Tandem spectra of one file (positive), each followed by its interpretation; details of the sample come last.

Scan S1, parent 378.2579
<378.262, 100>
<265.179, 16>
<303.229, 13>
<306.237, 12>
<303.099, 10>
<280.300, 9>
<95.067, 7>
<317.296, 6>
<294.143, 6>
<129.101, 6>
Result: Tentative composition C20H37NNaO4+. This ion alone may not settle the call. RT 10.3 min.

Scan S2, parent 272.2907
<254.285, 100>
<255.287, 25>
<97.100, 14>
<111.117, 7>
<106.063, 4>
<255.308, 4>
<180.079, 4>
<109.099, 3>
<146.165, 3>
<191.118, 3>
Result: C17H38NO+; most likely C17H37NO as [M+H]+. No structure assigned. This scan alone may not settle the call. RT 10.1 min.
Annotated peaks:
254.285 = C17H36N+ loss of H2O
111.117 = C8H15+
97.100 = C7H13+

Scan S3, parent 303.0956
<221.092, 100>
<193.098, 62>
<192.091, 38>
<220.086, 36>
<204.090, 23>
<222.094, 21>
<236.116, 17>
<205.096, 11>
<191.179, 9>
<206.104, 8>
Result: Tentative composition C18H16NaO3+. This ion alone may not settle the call. RT 9.6 min.
Annotated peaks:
221.092 = C14H14NaO+ loss of C4H2O2

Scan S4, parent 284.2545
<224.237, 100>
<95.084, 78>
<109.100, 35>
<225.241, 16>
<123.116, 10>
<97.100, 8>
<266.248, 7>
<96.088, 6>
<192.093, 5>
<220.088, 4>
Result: Tentative composition C17H34NO2+. This scan alone may not settle the call. RT 10.3 min.
Annotated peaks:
266.248 = C17H32NO+ loss of H2O
224.237 = C15H30N+ loss of C2H4O2
123.116 = C9H15+
109.100 = C8H13+
97.100 = C7H13+
95.084 = C7H11+

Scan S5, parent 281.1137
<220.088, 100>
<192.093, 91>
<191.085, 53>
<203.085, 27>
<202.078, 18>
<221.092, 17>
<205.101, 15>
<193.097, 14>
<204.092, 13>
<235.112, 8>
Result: [M+H]+ of C18H16O3, probably xenofuranone, COC1=C(c2ccccc2)C(Cc2ccccc2)OC1=O. Likely class: Dihydrofurans. This scan alone may not settle the call. RT 9.6 min.
Annotated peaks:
235.112 = C17H15O+ loss of CH2O2
205.101 = C16H13+ loss of C2H4O3
203.085 = C16H11+ loss of C2H6O3
191.085 = C15H11+ loss of C3H6O3
Possible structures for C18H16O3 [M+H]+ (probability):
xenofuranone, COC1=C(c2ccccc2)C(Cc2ccccc2)OC1=O: 75%
2-methoxy-5,5-diphenylpenta-2,4-dienoic acid, COC(=CC=C(c1ccccc1)c1ccccc1)C(=O)O: 3%
not listed: 22%

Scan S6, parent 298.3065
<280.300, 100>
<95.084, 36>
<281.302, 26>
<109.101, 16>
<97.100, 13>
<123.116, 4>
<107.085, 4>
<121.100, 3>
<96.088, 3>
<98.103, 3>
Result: Tentative composition C19H40NO+. This scan alone may not settle the call. RT 10.3 min.
Annotated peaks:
280.300 = C19H38N+ loss of H2O
123.116 = C9H15+
109.101 = C8H13+
107.085 = C8H11+
97.100 = C7H13+
95.084 = C7H11+

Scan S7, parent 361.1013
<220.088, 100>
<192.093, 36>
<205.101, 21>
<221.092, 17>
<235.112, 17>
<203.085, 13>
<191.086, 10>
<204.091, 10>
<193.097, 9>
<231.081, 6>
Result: C20H18NaO5+; most likely C20H18O5 as [M+Na]+. No structure assigned. This ion alone may not settle the call. RT 9.5 min.
Annotated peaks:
235.112 = C17H15O+
231.081 = C17H11O+
205.101 = C16H13+
203.085 = C16H11+
191.086 = C15H11+

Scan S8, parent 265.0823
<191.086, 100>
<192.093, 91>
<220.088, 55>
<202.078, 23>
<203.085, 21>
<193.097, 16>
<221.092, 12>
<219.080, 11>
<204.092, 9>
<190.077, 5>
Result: C17H13O3+; most likely C17H12O3 as [M+H]+. No structure assigned. RT 9.5 min.
Annotated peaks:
219.080 = C16H11O+ loss of CH2O2
203.085 = C16H11+ loss of CH2O3
191.086 = C15H11+ loss of C2H2O3
Possible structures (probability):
Ralfuranone J, O=C1OC(O)C(c2ccccc2)=C1C(O)c1ccccc1 as [M+H-H2O]+: 5%
O=C1OC(=O)C(c2ccccc2)=C1Cc1ccccc1 as [M+H]+: 4%
4,5-diphenylfuran-3-carboxylic acid, O=C(O)c1coc(-c2ccccc2)c1-c1ccccc1 as [M+H]+: 3%
not listed: 88%

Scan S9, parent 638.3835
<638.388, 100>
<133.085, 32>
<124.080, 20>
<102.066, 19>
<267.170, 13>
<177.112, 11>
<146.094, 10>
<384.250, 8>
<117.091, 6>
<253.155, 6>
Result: Tentative composition C33H53N5NaO6+. This ion alone may not settle the call. RT 9.7 min.
Annotated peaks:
638.388 = C33H53N5NaO6+ precursor
146.094 = C8H13NNa+
117.091 = C6H13O2+
102.066 = C3H8N3O+

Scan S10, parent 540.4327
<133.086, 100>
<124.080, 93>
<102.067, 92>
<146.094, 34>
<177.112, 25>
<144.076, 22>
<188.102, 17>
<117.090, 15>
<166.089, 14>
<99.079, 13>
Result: Tentative composition C30H58N3O5+. This scan alone may not settle the call. RT 10.0 min.
Annotated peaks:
188.102 = C7H14N3O3+
144.076 = C5H10N3O2+
117.090 = C6H13O2+
102.067 = C3H8N3O+
99.079 = C6H11O+

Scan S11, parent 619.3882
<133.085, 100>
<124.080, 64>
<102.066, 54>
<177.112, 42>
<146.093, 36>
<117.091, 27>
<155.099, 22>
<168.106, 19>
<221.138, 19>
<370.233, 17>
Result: Tentative composition C28H59O14+. RT 9.9 min.
Annotated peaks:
221.138 = C10H21O5+
177.112 = C8H17O4+
133.085 = C6H13O3+
117.091 = C6H13O2+

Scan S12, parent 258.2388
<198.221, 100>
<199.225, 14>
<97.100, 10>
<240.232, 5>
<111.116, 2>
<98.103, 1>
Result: Tentative composition C15H32NO2+. This ion alone may not settle the call. RT 9.8 min.
Annotated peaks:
240.232 = C15H30NO+ loss of H2O
198.221 = C13H28N+ loss of C2H4O2
97.100 = C7H13+

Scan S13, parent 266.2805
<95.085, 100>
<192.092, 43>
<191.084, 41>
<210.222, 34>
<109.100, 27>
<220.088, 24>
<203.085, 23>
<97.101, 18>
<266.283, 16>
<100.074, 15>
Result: No annotation. RT 10.0 min.

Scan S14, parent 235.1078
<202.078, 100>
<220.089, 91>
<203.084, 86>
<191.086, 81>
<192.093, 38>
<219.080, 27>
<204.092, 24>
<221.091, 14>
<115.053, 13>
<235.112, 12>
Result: Ion formula C17H15O+; adduct and structure open. This scan alone may not settle the call. RT 9.6 min.
Annotated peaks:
235.112 = C17H15O+ precursor
219.080 = C16H11O+ loss of CH4
203.084 = C16H11+ loss of CH4O
191.086 = C15H11+ loss of C2H4O
115.053 = C9H7+

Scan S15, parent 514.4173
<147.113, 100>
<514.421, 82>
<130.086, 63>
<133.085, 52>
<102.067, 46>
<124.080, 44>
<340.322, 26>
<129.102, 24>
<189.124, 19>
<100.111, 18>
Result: C28H56N3O5+; most likely C28H55N3O5 as [M+H]+. No structure assigned. RT 9.7 min.
Annotated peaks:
514.421 = C28H56N3O5+ precursor
340.322 = C21H42NO2+
147.113 = C6H15N2O2+
130.086 = C6H12NO2+
129.102 = C6H13N2O+
100.111 = C6H14N+
Possible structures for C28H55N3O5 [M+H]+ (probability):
CCCCCCCCCCCCCC(O)CC(=O)NC(C(=O)NC(CCCCN)C(=O)O)C(C)CC (in silico): 6%
CCCCCCCCCCCCCC(O)CC(=O)NC(CC(C)C)C(=O)NC(CCCCN)C(=O)O (in silico): 4%
not listed: 90%

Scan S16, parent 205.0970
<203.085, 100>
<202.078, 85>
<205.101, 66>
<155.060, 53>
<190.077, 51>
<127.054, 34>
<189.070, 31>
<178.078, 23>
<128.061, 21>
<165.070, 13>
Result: Tentative composition C16H13+. RT 9.6 min.

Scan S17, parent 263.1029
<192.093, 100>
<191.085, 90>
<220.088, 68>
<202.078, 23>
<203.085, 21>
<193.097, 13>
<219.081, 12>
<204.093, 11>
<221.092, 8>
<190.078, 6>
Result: Ranked ion formulas (unconfirmed): C18H15O2+ (score 0.28, explains 86%); C16H16NaO2+ (score 0.10, explains 94%). RT 9.6 min.

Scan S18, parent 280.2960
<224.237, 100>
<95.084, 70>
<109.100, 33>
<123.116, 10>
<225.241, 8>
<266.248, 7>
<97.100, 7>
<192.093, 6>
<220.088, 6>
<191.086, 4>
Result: C19H38N+; most likely C19H37N as [M+H]+. No structure assigned. This scan alone may not settle the call. RT 10.3 min.
Annotated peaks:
224.237 = C15H30N+ loss of C4H8
123.116 = C9H15+
109.100 = C8H13+
97.100 = C7H13+
95.084 = C7H11+

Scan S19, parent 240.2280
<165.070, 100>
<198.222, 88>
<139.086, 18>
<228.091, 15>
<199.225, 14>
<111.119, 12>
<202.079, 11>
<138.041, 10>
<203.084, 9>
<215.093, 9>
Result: Tentative composition C15H30NO+. This scan alone may not settle the call. Much of the strong signal is not assigned to this ion. RT 9.9 min.

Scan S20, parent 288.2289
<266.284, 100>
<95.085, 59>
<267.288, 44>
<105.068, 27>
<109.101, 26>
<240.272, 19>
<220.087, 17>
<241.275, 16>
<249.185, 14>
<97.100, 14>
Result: By mass alone: 109.101 C8H13+, 97.100 C7H13+. RT 9.8 min.

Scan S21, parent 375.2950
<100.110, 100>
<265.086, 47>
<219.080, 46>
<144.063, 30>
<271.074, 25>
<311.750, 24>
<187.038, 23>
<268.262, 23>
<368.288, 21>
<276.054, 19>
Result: By mass alone: 100.110 C6H14N+. RT 9.4 min.

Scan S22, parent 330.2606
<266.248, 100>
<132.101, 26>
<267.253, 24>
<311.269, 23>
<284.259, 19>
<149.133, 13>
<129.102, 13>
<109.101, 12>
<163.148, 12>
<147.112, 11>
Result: Tentative composition C18H36NO4+. RT 9.8 min.
Annotated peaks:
284.259 = C17H34NO2+ loss of CH2O2
266.248 = C17H32NO+ loss of CH2O2 + H2O
163.148 = C12H19+
149.133 = C11H17+
132.101 = C6H14NO2+
109.101 = C8H13+

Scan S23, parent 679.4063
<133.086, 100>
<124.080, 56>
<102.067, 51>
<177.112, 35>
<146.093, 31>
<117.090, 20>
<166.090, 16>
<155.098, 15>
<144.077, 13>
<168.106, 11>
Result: Likely HO-PEG15-OH, OCCOCCOCCOCCOCCOCCOCCOCCOCCOCCOCCOCCOCCOCCOCCO or a close isomer (C30H62O16, [M+H]+). Likely class: Organooxygen compounds. RT 9.9 min.
Annotated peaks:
177.112 = C8H17O4+
133.086 = C6H13O3+
117.090 = C6H13O2+
Possible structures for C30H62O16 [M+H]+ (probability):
HO-PEG15-OH, OCCOCCOCCOCCOCCOCCOCCOCCOCCOCCOCCOCCOCCOCCOCCO: 30%
not listed: 70%

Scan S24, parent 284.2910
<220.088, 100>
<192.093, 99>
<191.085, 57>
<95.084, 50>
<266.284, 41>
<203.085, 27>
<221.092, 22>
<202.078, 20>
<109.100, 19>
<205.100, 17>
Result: Tentative composition C18H38NO+. This scan alone may not settle the call. Much of the strong signal is not assigned to this ion. RT 9.9 min.

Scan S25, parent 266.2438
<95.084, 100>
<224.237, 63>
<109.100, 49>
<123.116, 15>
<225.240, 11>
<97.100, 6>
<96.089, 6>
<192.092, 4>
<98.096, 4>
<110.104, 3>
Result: By mass alone: 97.100 C7H13+. Ranked ion formulas (unconfirmed): C17H32NO+ (score 0.29, explains 80%). RT 10.3 min.

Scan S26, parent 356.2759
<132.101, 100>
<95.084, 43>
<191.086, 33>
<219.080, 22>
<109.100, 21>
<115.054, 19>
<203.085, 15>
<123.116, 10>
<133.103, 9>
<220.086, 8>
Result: C20H38NO4+; most likely C20H37NO4 as [M+H]+. No structure assigned. Likely class: Carboxylic acids and derivatives. This scan alone may not settle the call. RT 10.3 min.
Annotated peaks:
132.101 = C6H14NO2+
123.116 = C9H15+
115.054 = C9H7+
109.100 = C8H13+
95.084 = C7H11+

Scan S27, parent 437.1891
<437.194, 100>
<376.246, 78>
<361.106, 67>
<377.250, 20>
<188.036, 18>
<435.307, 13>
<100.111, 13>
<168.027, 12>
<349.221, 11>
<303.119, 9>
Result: Tentative composition C24H30NaO6+. This scan alone may not settle the call. Much of the strong signal is not assigned to this ion. RT 9.5 min.

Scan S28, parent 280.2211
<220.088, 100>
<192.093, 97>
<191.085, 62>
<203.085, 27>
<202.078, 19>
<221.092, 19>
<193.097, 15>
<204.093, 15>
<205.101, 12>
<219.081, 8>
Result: Tentative composition C15H31NNaO2+. This ion alone may not settle the call. Much of the strong signal is not assigned to this ion. RT 9.9 min.

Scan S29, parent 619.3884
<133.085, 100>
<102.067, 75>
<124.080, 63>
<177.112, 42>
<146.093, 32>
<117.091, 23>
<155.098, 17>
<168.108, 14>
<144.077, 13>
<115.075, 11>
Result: Tentative composition C28H59O14+. RT 10.2 min.
Annotated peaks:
177.112 = C8H17O4+
133.085 = C6H13O3+
117.091 = C6H13O2+
115.075 = C6H11O2+

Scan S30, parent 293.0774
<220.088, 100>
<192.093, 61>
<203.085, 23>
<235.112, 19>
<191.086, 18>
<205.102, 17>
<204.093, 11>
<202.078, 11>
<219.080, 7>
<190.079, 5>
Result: C18H13O4+; most likely C18H12O4 as [M+H]+. No structure assigned. This scan alone may not settle the call. RT 9.5 min.
Annotated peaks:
219.080 = C16H11O+ loss of C2H2O3
205.102 = C16H13+ loss of C2O4
203.085 = C16H11+ loss of C2H2O4
191.086 = C15H11+
Possible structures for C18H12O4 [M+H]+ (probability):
O=C1OC(=O)C2C1C1OC2(c2ccccc2)c2ccccc21: 12%
Ralfuranone I, O=C(O)C1=C(c2ccccc2)C(=Cc2ccccc2)C(=O)O1: 10%
3,6-diphenylcyclohexane-1,2,4,5-tetrone, O=C1C(=O)C(c2ccccc2)C(=O)C(=O)C1c1ccccc1: 3%
not listed: 75%

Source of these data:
Species: Photorhabdus or Xenorhabdus
Instrument: impact
Preparation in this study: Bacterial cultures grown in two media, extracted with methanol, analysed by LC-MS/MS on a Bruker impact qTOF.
Method: Bruker impact qTOF LC-MS/MS
Material: bacterial culture extract
Extract: methanol
Data set: PhotoXeno Thai screen
Keywords: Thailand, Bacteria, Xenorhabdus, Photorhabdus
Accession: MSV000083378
